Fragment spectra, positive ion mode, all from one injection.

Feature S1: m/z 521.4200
(503.410,1.000) "C32H55O4+ (H2O lost)"
(467.391,0.660) "C32H51O2+ (3 H2O lost)"
(405.372,0.424) "C27H49O2+"
(485.398,0.411) "C32H53O3+ (2 H2O lost)"
(504.409,0.340)
(235.167,0.296)
(81.071,0.221) "C6H9+"
(83.085,0.200) "C6H11+"
(521.413,0.195) "C32H57O5+ (precursor)"
(259.206,0.194) "C18H27O+"
(379.281,0.180)
(343.267,0.178)
(210.109,0.172)
(184.074,0.156)
(111.116,0.144) "C8H15+"
(279.229,0.136) "C18H31O2+"
(343.299,0.130) "C24H39O+"
(97.102,0.124) "C7H13+"
(315.301,0.123)
(115.037,0.122)
(293.247,0.119) "C19H33O2+"
(439.381,0.118)
Annotation?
Tentative composition C32H57O5+. Confidence 0.65. RT = 44.2 min

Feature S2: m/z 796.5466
(796.546,1.000) "C42H80NNaO9P+ (precursor)"
(737.471,0.198) "C39H71NaO9P+ (C3H9N lost)"
(613.479,0.069)
(86.096,0.032) "C5H12N+"
(738.476,0.026)
(778.533,0.016) "C42H78NNaO8P+ (H2O lost)"
(614.480,0.013)
(184.073,0.009)
(779.538,0.006)
What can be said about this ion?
Probably PC 34:2;O, C42H80NO9P, as [M+Na]+. Another ion of the same compound would help confirm this. Confidence 0.74. RT = 45.4 min

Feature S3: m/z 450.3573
(71.086,1.000) "C5H11+"
(85.102,0.418) "C6H13+"
(57.070,0.363) "C4H9+"
(149.023,0.336) "C8H5O3+"
(167.033,0.051) "C8H7O4+"
(127.148,0.047) "C9H19+"
(46.066,0.045)
(43.054,0.038)
(150.027,0.037)
(353.818,0.034)
(314.794,0.031)
(90.978,0.031)
(271.909,0.030)
(111.116,0.029)
(67.054,0.029)
(293.795,0.027)
(400.325,0.025)
(43.018,0.025)
(293.176,0.024)
(174.874,0.023)
(121.027,0.023)
(177.923,0.022)
Which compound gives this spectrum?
C27H48NO4+; most likely C27H44O4 as [M+NH4]+. No structure assigned. Confidence 0.96. RT = 45.1 min.
Candidates for C27H44O4 [M+NH4]+, with the chance of each: CC(C)CCCCCCCOC(=O)c1ccccc1C(=O)OCCCCCCC(C)C (0.11); something else (0.89)

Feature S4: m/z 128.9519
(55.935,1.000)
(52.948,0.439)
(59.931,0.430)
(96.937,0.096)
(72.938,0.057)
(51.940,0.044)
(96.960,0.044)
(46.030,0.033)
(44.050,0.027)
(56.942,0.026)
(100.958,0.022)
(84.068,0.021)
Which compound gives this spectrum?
Reads as inorganic or metal-containing ion. Confidence 0.80. RT = 44.5 min

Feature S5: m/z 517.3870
(237.145,1.000) "C12H22NaO3+"
(517.385,0.614) "C30H54NaO5+ (precursor)"
(239.161,0.599) "C12H24NaO3+"
(321.235,0.339)
(303.228,0.314) "C18H32NaO2+"
(219.134,0.184) "C12H20NaO2+"
(301.214,0.157) "C18H30NaO2+"
(240.163,0.076)
(184.075,0.070)
(226.946,0.069)
(238.154,0.066)
(304.227,0.060)
(46.066,0.059)
(322.241,0.051)
(461.235,0.051)
(465.376,0.042)
(95.085,0.040)
(312.890,0.039)
(158.966,0.038)
(462.245,0.034)
(459.242,0.034)
(331.269,0.032)
Annotation?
Tentative composition C30H54NaO5+. Confidence 0.57. RT = 44.2 min

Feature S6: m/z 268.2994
(268.299,1.000) "C18H38N+ (precursor)"
(69.070,0.496) "C5H9+"
(55.054,0.454) "C4H7+"
(57.070,0.358) "C4H9+"
(83.085,0.318) "C6H11+"
(85.100,0.167) "C6H13+"
(67.053,0.102)
(71.086,0.072) "C5H11+"
(55.019,0.071)
(242.042,0.066)
(111.116,0.063) "C8H15+"
(97.100,0.060)
(44.050,0.056) "C2H6N+"
(116.070,0.056)
(187.911,0.054)
(68.058,0.051)
(141.121,0.047)
(223.938,0.046)
(222.180,0.039)
(56.963,0.037)
(116.860,0.037)
(115.864,0.032)
What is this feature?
Tentatively 2-dodecyl-6-methylpiperidine, CCCCCCCCCCCCC1CCCC(C)N1 or a related isomer (C18H37N, [M+H]+). Likely class: Harmala alkaloids. Confidence 0.56. RT = 44.7 min.
Candidates for C18H37N [M+H]+, with the chance of each: 2-dodecyl-6-methylpiperidine, CCCCCCCCCCCCC1CCCC(C)N1 (0.56); Oleylamine, CCCCCCCCC=CCCCCCCCCN (0.05); something else (0.39)

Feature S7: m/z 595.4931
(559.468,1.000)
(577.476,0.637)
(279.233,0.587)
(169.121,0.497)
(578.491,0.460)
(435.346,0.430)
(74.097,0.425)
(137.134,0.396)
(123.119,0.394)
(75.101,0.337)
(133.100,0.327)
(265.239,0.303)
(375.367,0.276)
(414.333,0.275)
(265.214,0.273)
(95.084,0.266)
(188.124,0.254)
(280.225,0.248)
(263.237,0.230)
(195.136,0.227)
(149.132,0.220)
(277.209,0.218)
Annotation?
Tentative composition C36H67O6+. RT = 44.3 min

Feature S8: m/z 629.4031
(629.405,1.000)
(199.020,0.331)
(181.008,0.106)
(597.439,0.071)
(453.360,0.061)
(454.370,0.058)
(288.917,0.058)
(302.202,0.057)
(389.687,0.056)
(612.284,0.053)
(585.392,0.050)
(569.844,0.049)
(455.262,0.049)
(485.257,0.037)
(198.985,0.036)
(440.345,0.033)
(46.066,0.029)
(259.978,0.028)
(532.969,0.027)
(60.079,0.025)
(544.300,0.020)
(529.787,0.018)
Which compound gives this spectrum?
Tentative composition C35H58NaO8+. RT = 45.3 min

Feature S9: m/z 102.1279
(58.066,1.000) "C3H8N+ (C3H8 lost)"
(102.127,0.533) "C6H16N+ (precursor)"
(74.097,0.407) "C4H12N+ (C2H4 lost)"
(46.066,0.384) "C2H8N+ (C4H8 lost)"
(72.081,0.286) "C4H10N+ (C2H6 lost)"
(41.039,0.188) "C3H5+ (C3H11N lost)"
(44.050,0.159) "C2H6N+ (C4H10 lost)"
(57.071,0.073) "C4H9+ (C2H7N lost)"
(73.937,0.045)
(84.081,0.044)
(72.938,0.043)
(55.958,0.035)
(83.931,0.032)
(59.037,0.021)
Annotation?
Tentatively Triethylamine, CCN(CC)CC or a related isomer (C6H15N, [M+H]+). Likely class: Organonitrogen compounds. Confidence 0.50. RT = 44.7 min.
Candidates for C6H15N [M+H]+, with the chance of each: Triethylamine, CCN(CC)CC (0.48); something else (0.52)

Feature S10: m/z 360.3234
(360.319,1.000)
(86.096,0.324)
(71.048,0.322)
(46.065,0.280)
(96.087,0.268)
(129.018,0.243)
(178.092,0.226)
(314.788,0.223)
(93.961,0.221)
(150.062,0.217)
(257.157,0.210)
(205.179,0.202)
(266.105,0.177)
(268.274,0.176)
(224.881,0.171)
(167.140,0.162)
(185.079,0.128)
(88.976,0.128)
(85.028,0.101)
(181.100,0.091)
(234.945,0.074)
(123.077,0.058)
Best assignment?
Small ions: 86.096 C5H12N+, 46.065 C2H8N+. Often a marker: 86.096 (leucine or isoleucine immonium); isomers are possible. Formula: undetermined. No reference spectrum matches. RT = 44.6 min

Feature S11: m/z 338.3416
(83.086,1.000) "C6H11+"
(69.070,0.998) "C5H9+"
(57.070,0.904) "C4H9+"
(97.101,0.736) "C7H13+"
(81.070,0.514) "C6H9+"
(71.086,0.506) "C5H11+"
(95.086,0.500) "C7H11+"
(111.117,0.427) "C8H15+"
(114.091,0.354) "C6H12NO+"
(135.117,0.285) "C10H15+"
(149.131,0.280) "C11H17+"
(121.101,0.271) "C9H13+"
(43.055,0.262) "C3H7+"
(303.304,0.251) "C22H39+ (H2O + NH3 lost)"
(85.101,0.245) "C6H13+"
(55.055,0.238) "C4H7+"
(338.340,0.230) "C22H44NO+ (precursor)"
(109.101,0.208) "C8H13+"
(321.314,0.206) "C22H41O+ (NH3 lost)"
(97.065,0.200) "C6H9O+"
(100.076,0.191) "C5H10NO+"
(107.085,0.189) "C8H11+"
Annotation?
C22H44NO+; most likely C22H43NO as [M+H]+. No structure assigned. Likely class: Fatty Acyls. Confidence 0.93. RT = 44.6 min

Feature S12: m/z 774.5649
(756.553,1.000) "C42H79NO8P+ (H2O lost)"
(184.073,0.672) "C5H15NO4P+"
(757.555,0.222)
(774.559,0.040) "C42H81NO9P+ (precursor)"
(86.097,0.026)
Identity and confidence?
C42H81NO9P+; most likely C42H80NO9P as [M+H]+. No structure assigned. Likely class: Glycerophospholipids. Confidence 0.79. RT = 45.4 min

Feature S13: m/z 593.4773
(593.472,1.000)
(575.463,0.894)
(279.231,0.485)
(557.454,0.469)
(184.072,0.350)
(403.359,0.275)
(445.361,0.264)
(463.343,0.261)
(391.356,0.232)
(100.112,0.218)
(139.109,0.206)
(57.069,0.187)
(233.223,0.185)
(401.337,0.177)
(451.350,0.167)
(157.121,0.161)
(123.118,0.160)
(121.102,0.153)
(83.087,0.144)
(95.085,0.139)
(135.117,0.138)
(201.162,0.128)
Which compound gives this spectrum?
Mass differences fit H2O to 575.463, 2 H2O to 557.454. Small ions: 135.117 C10H15+, 123.118 C9H15+, 100.112 C6H14N+, 95.085 C7H11+, 83.087 C6H11+, 57.069 C4H9+. Formula: undetermined. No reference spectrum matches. RT = 44.3 min

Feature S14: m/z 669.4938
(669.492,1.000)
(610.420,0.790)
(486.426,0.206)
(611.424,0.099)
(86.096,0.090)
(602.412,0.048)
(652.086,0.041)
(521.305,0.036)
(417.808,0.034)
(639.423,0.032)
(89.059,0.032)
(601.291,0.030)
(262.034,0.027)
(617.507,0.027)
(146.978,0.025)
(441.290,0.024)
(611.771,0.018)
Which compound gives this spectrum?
Mass differences fit C3H9N to 610.420. Small ions: 86.096 C5H12N+. Formula: undetermined. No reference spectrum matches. RT = 45.2 min

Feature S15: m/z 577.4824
(559.472,1.000) "C36H63O4+ (H2O lost)"
(577.481,0.894) "C36H65O5+ (precursor)"
(391.357,0.671) "C26H47O2+"
(279.229,0.542)
(185.117,0.416) "C10H17O3+"
(541.458,0.386) "C36H61O3+ (2 H2O lost)"
(263.236,0.290) "C18H31O+"
(107.088,0.277)
(83.085,0.265) "C6H11+"
(277.214,0.260) "C18H29O2+"
(402.347,0.250)
(167.105,0.227) "C10H15O2+"
(435.345,0.226) "C27H47O4+"
(109.101,0.217) "C8H13+"
(95.087,0.210)
(97.101,0.202) "C7H13+"
(245.225,0.201) "C18H29+"
(375.362,0.185) "C26H47O+"
(193.156,0.181)
(405.374,0.180) "C27H49O2+"
(519.397,0.175)
(273.213,0.174)
Which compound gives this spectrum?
Tentative composition C36H65O5+. Confidence 0.82. RT = 44.4 min

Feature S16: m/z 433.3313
(71.086,1.000) "C5H11+"
(85.102,0.942) "C6H13+"
(57.070,0.695) "C4H9+"
(149.023,0.402) "C8H5O3+"
(43.055,0.179) "C3H7+"
(99.117,0.049) "C7H15+"
(237.078,0.045)
Identity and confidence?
C27H45O4+; most likely C27H44O4 as [M+H]+. No structure assigned. Confidence 0.91. RT = 45.5 min.
Candidates for C27H44O4 [M+H]+, with the chance of each: CC(C)CCCCCCCOC(=O)c1ccccc1C(=O)OCCCCCCC(C)C (0.14); 2-O-decyl 1-O-nonyl benzene-1,2-dicarboxylate, CCCCCCCCCCOC(=O)c1ccccc1C(=O)OCCCCCCCCC (0.09); something else (0.77)

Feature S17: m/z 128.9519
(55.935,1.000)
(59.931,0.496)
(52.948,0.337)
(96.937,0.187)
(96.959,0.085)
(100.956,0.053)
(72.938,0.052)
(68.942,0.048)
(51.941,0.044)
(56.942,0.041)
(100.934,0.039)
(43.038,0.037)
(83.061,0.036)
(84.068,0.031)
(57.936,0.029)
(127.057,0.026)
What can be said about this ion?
Reads as inorganic or metal-containing ion. Confidence 0.80. RT = 45.1 min

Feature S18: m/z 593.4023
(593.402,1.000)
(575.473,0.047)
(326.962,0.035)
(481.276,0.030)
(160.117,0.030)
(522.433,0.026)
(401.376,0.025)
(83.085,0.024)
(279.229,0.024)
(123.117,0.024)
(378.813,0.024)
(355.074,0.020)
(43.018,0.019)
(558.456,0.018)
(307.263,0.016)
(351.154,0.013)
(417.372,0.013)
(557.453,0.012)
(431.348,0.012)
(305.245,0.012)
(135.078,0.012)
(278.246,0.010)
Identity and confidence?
Composition C32H58NaO8+; not identified further. Another ion of the same compound would help confirm this. RT = 44.8 min

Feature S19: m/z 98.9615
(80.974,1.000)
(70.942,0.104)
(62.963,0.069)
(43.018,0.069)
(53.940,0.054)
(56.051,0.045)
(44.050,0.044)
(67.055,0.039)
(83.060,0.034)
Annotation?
Reads as inorganic or metal-containing ion. Confidence 0.80. RT = 45.0 min

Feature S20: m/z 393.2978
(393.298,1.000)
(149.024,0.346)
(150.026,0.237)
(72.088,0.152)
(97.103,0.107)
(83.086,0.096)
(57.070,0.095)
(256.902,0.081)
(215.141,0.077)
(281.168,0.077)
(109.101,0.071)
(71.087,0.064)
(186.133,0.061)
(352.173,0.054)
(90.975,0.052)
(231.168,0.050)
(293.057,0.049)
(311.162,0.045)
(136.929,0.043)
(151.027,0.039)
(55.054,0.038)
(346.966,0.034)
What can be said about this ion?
Composition C22H42NaO4+; not identified further. Another ion of the same compound would help confirm this. RT = 44.1 min

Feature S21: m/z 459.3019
(347.175,1.000) "C20H28O3P+"
(403.237,0.446) "C24H36O3P+ (C4H8 lost)"
(348.174,0.255)
(291.116,0.238) "C16H20O3P+"
(184.072,0.151)
(119.086,0.149) "C9H11+"
(213.158,0.131)
(195.069,0.107)
(372.924,0.083)
(73.063,0.077)
(134.101,0.070)
(147.914,0.065)
(290.989,0.065)
(427.822,0.064)
(315.135,0.063)
(442.378,0.062)
(428.366,0.060)
(219.136,0.059)
(345.929,0.053)
(90.978,0.044)
(422.290,0.043)
(236.050,0.037)
Identity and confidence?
Tentative composition C28H44O3P+. Confidence 0.66. RT = 44.9 min

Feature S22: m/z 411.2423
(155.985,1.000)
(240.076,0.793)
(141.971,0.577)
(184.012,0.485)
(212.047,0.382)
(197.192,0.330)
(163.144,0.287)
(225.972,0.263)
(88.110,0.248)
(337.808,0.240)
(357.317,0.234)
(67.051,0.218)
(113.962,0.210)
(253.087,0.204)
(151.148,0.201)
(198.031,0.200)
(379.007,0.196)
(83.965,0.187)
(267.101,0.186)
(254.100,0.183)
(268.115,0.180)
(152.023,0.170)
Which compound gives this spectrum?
Small ions: 151.148 C11H19+. Formula: undetermined. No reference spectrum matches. RT = 44.3 min

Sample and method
Organism or sample type: Homo sapiens
Acquired on: 6545 Q-TOF LC/MS
Study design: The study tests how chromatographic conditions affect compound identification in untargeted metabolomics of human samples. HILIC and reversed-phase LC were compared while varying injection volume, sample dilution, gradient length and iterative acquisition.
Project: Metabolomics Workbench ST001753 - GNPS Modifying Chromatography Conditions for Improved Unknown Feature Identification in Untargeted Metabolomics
